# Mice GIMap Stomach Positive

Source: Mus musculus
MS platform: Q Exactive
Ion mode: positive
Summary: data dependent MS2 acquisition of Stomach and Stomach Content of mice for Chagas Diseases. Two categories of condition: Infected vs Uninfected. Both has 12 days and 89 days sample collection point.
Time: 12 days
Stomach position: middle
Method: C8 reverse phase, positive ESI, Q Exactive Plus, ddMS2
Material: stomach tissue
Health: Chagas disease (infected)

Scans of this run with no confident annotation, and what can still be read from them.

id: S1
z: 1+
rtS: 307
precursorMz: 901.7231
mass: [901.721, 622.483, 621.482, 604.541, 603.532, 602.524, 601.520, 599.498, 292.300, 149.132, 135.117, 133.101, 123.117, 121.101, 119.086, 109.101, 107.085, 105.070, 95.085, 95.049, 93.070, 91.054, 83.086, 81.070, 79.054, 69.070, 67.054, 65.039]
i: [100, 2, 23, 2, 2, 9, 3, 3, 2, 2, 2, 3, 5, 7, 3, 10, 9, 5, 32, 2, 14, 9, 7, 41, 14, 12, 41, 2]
label: ["C57H98NaO6+ (precursor)", null, "C39H66NaO4+", null, null, null, "C39H69O4+", "C37H68NaO4+", null, "C11H17+", "C10H15+", "C10H13+", "C9H15+", "C9H13+", "C9H11+", "C8H13+", "C8H11+", "C8H9+", "C7H11+", "C6H7O+", "C7H9+", "C7H7+", "C6H11+", "C6H9+", "C6H7+", "C5H9+", "C5H7+", "C5H5+"]
Call: Best ion formula, uncertain: C57H98NaO6+.

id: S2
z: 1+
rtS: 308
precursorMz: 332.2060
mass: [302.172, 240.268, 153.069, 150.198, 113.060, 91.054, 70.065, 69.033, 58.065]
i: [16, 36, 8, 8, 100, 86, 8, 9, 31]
label: [null, null, "C12H9+", null, "C6H9O2+", "C7H7+", "C4H8N+", "C4H5O+", "C3H8N+"]
Call: Best ion formula, uncertain: C16H30NO6+. This scan alone may not settle the call.
Candidates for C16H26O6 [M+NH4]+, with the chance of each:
  C=C(C)C(=O)OCCOC(COC(=O)C(=C)C)OCCCC 5%
  C=C(C)C(=O)OCCOCC(OCCCC)OC(=O)C(=C)C 4%
  C=C(C)C(=O)OCCOC(=O)CCC(=O)OCCCCCC 3%
  not listed 88%

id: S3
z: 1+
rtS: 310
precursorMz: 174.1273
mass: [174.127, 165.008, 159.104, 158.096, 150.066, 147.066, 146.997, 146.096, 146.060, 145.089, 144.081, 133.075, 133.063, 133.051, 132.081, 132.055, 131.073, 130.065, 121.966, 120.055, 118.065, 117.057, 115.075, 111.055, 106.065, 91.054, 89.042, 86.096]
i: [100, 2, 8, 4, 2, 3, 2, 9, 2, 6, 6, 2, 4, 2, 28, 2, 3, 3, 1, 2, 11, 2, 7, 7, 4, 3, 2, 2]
label: ["C12H16N+ (precursor)", null, "C11H13N+•", "C11H12N+ (loss of CH4)", null, null, null, "C10H12N+ (loss of C2H4)", null, "C10H11N+•", "C10H10N+ (loss of C2H6)", null, null, null, "C9H10N+ (loss of C3H6)", null, null, "C9H8N+ (loss of C3H8)", null, null, "C8H8N+ (loss of C4H8)", null, null, null, "C7H8N+ (loss of C5H8)", "C7H7+ (loss of C5H9N)", null, "C5H12N+ (loss of C7H4)"]
Call: Likely formula C12H15N ([M+H]+, ion C12H16N+).
Candidates, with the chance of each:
  2,2,4-Trimethyl-1,2-dihydroquinoline, CC1=CC(C)(C)Nc2ccccc21 as [M+H]+ 48%
  2-(1,2,3,4-tetrahydroquinolin-2-yl)propan-2-ol, CC(C)(O)C1CCc2ccccc2N1 as [M+H-H2O]+ 5%
  CC1Nc2ccccc2C(O)C1(C)C as [M+H-H2O]+ (in silico) 3%
  not listed 44%

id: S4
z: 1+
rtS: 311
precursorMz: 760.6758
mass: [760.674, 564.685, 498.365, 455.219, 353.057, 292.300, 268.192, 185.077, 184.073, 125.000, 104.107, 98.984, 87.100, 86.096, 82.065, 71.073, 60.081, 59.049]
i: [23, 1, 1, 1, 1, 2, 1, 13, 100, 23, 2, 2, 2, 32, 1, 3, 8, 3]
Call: Fragments with one fitting formula: 86.096 C5H12N+, 60.081 C3H10N+.

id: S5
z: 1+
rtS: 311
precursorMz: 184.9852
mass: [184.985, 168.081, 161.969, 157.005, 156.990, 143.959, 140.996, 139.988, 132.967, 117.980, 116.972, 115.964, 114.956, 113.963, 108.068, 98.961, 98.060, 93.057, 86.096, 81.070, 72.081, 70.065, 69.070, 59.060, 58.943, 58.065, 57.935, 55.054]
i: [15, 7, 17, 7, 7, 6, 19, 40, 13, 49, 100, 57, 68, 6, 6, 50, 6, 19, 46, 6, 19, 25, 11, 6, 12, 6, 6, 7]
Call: Likely inorganic or metal-containing ion.

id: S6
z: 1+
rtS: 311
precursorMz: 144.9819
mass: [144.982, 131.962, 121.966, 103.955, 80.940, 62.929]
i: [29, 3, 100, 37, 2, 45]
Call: Likely inorganic or metal-containing ion.

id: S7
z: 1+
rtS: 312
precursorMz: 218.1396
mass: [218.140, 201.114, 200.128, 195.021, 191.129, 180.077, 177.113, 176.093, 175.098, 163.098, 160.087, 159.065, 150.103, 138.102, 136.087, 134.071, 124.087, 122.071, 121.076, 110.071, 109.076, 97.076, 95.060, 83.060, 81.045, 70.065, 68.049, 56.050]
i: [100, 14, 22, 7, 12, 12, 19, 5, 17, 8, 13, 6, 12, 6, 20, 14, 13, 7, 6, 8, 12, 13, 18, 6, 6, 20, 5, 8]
label: ["C11H16N5+ (precursor)", "C11H13N4+ (loss of NH3)", null, null, "C10H15N4+ (loss of HCN)", null, null, "C8H10N5+ (loss of C3H6)", "C9H11N4+ (loss of C2H5N)", "C8H11N4+ (loss of C3H5N)", "C9H10N3+ (loss of C2H6N2)", "C8H7N4+ (loss of C3H9N)", "C8H12N3+ (loss of C3H4N2)", "C7H12N3+ (loss of C4H4N2)", "C7H10N3+ (loss of C4H6N2)", "C7H8N3+ (loss of C4H8N2)", "C6H10N3+ (loss of C5H6N2)", "C6H8N3+ (loss of C5H8N2)", "C7H9N2+ (loss of C4H7N3)", "C5H8N3+", "C6H9N2+", "C5H9N2+", "C5H7N2+", "C4H7N2+", "C4H5N2+", "C4H8N+", "C4H6N+", "C3H6N+"]
Call: Composition C11H16N5+; not identified further. This ion alone may not settle the call.

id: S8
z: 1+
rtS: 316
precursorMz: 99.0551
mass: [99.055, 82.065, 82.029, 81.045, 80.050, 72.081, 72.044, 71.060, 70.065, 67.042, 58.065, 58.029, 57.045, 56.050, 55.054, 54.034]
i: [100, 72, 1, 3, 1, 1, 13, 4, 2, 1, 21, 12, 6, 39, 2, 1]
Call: Likely formula C4H6N2O ([M+H]+, ion C4H7N2O+).
